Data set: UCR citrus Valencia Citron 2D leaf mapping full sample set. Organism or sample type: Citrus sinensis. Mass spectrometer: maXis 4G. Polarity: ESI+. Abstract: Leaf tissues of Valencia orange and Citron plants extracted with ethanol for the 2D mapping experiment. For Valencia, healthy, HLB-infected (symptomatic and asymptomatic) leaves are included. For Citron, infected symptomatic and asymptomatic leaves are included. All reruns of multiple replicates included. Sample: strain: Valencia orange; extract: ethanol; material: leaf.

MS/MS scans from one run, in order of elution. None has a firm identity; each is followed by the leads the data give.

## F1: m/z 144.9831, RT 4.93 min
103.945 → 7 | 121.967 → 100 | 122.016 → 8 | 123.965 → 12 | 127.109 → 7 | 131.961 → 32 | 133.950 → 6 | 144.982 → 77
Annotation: Ion formula probably C5H2N2NaS+. A better scan would help confirm this. Much of the strong signal is not assigned to this ion.

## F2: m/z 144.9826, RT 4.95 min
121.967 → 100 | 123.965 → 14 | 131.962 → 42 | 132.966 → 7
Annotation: Likely inorganic or metal-containing ion.

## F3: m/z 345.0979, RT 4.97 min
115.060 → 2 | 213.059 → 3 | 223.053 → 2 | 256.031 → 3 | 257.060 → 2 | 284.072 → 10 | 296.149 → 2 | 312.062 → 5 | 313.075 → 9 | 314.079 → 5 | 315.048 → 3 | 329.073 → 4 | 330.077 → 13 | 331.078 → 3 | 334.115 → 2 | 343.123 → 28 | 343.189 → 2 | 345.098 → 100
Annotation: Ion formula probably C18H17O7+.

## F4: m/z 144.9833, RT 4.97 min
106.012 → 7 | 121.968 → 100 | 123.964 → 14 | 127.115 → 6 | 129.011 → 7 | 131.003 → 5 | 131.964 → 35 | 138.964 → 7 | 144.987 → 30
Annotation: Ion formula probably C5H2N2NaS+. A better scan would help confirm this. Much of the strong signal is not assigned to this ion.

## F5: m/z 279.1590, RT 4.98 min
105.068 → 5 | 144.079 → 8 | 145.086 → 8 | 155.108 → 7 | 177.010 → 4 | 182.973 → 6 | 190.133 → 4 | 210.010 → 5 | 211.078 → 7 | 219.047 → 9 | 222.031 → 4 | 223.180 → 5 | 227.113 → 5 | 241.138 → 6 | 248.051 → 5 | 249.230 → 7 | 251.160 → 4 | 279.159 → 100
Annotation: Ion formula probably C14H24NaO4+. This ion alone may not settle the call.

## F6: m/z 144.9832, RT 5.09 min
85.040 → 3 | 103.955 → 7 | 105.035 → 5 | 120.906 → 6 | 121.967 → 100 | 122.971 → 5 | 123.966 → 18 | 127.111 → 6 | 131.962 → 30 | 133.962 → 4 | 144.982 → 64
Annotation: Likely inorganic or metal-containing ion.

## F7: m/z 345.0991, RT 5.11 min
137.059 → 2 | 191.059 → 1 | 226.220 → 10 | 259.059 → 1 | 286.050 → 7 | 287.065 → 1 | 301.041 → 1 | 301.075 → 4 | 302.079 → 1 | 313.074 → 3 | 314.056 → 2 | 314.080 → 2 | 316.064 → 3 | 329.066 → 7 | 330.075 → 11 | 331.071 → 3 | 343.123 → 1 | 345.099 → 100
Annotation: The ion is C18H17O7+. A better scan would help confirm this.

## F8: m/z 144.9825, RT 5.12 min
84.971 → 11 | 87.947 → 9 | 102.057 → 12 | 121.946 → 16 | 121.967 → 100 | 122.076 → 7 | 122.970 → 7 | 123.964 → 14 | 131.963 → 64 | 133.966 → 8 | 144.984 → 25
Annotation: Likely inorganic or metal-containing ion.

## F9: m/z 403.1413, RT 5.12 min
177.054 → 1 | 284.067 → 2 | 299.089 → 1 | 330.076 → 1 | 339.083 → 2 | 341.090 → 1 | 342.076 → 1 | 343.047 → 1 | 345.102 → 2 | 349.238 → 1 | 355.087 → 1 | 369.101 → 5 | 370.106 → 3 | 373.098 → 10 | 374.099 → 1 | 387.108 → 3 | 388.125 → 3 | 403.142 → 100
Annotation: C21H23O8+; most likely C21H22O8 as [M+H]+. No structure assigned.

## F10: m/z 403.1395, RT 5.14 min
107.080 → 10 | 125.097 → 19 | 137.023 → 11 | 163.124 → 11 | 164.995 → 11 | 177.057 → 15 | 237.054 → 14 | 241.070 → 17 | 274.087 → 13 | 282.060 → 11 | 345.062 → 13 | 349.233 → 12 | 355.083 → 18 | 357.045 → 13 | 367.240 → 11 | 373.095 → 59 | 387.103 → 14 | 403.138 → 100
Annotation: Ion formula probably C21H23O8+.

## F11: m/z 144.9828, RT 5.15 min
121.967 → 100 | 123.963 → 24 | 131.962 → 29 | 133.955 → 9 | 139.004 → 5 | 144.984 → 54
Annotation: The ion is C5H2N2NaS+. A better scan would help confirm this. Much of the strong signal is not assigned to this ion.

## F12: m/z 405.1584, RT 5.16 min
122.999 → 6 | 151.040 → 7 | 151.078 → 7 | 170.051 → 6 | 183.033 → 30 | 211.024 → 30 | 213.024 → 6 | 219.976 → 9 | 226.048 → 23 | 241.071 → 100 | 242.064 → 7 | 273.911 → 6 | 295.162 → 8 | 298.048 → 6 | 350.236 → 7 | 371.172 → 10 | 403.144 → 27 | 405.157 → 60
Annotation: C21H25O8+; most likely C21H24O8 as [M+H]+. No structure assigned. A better scan would help confirm this.
Peak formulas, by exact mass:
- 151.040 C8H7O3+
- 211.024 C9H7O6+
- 241.071 C11H13O6+
- 405.157 C21H25O8+ precursor
Possible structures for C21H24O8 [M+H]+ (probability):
- Citromitin, COc1ccc(C2CC(=O)c3c(OC)c(OC)c(OC)c(OC)c3O2)cc1OC, p=0.29
- COc1c(C)cc(C2CC(=O)c3c(OC)c(OC)c(OC)c(OC)c3O2)cc1O, p=0.04
- COc1ccc(C=CC(=O)c2c(O)c(OC)c(OC)c(OC)c2OC)cc1OC, p=0.04
- none of these, p=0.63

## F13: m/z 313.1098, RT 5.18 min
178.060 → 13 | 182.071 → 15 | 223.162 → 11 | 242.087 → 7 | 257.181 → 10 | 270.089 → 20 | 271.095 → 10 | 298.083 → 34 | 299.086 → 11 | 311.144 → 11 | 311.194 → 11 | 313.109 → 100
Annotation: C18H17O5+; most likely C18H16O5 as [M+H]+. No structure assigned. A better scan would help confirm this.

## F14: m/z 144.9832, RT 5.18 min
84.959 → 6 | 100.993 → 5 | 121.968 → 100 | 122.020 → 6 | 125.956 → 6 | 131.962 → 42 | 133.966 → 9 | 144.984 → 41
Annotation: The ion is C5H2N2NaS+. A better scan would help confirm this. Much of the strong signal is not assigned to this ion.

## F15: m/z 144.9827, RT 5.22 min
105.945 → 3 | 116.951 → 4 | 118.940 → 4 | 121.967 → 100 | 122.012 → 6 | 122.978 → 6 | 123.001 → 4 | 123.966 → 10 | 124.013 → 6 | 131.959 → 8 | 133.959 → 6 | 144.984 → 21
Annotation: Likely inorganic or metal-containing ion.

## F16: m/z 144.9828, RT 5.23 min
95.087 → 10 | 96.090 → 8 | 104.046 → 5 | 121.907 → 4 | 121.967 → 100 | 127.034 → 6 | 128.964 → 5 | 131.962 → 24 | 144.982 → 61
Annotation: Likely inorganic or metal-containing ion.

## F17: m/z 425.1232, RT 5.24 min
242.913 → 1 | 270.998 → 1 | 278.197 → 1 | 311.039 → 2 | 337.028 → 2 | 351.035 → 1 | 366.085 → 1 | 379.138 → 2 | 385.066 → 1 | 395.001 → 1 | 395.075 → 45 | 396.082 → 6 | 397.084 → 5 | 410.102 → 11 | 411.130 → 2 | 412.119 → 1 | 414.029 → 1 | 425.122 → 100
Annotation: C21H22NaO8+; most likely C21H22O8 as [M+Na]+. No structure assigned. A better scan would help confirm this.
Peak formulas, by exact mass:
- 395.075 C19H16NaO8+ (loss of C2H6)
- 425.122 C21H22NaO8+ precursor

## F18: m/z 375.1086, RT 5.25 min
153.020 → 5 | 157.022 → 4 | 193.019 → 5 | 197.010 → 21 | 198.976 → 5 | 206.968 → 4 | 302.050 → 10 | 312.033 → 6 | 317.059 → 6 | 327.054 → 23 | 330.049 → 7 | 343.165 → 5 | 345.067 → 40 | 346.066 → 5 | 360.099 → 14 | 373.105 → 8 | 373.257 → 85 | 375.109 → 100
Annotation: The ion is C19H19O8+. A better scan would help confirm this. Much of the strong signal is not assigned to this ion.

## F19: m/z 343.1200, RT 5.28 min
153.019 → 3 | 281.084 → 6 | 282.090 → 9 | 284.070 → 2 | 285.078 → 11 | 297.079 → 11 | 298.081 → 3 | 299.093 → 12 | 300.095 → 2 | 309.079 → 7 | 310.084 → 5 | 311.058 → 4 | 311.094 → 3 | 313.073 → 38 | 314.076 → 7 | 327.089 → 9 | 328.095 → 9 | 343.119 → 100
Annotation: C19H19O6+; most likely C19H18O6 as [M+H]+. No structure assigned. A better scan would help confirm this.
Peak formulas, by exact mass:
- 153.019 C7H5O4+
- 299.093 C17H15O5+ (loss of C2H4O)
- 313.073 C17H13O6+ (loss of C2H6)
- 343.119 C19H19O6+ precursor

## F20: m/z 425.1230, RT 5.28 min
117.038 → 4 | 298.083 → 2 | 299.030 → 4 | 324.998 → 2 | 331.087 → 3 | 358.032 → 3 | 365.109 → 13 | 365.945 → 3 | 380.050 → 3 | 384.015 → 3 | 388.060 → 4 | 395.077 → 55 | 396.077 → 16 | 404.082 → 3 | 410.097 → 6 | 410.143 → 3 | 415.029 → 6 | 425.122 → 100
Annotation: The ion is C21H22NaO8+. A better scan would help confirm this.

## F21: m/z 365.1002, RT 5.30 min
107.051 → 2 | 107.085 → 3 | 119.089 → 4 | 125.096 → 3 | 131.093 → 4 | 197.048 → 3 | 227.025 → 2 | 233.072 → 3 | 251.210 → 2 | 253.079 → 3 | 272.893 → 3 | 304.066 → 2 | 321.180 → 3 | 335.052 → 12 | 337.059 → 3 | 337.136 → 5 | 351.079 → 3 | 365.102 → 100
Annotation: Ion formula probably C19H18NaO6+. A better scan would help confirm this.

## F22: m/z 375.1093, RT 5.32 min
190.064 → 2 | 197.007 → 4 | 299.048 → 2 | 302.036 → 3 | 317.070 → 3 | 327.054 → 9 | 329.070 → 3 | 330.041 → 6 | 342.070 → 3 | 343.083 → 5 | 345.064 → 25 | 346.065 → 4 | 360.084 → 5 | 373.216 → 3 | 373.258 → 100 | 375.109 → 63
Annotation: The ion is C19H19O8+. A better scan would help confirm this.

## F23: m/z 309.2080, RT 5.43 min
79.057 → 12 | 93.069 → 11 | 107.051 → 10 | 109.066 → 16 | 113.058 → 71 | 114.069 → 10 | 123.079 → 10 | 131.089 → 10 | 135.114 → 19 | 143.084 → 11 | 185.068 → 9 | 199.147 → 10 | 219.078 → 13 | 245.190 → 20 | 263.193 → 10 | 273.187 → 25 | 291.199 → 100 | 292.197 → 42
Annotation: The ion is C18H29O4+. A better scan would help confirm this.

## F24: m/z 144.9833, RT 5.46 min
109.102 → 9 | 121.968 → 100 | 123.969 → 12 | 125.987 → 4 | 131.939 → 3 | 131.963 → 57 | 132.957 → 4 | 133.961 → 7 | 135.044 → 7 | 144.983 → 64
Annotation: Likely inorganic or metal-containing ion.

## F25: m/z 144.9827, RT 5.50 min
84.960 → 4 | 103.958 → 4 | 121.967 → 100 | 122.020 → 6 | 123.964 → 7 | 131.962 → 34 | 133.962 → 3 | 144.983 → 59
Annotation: Likely inorganic or metal-containing ion.
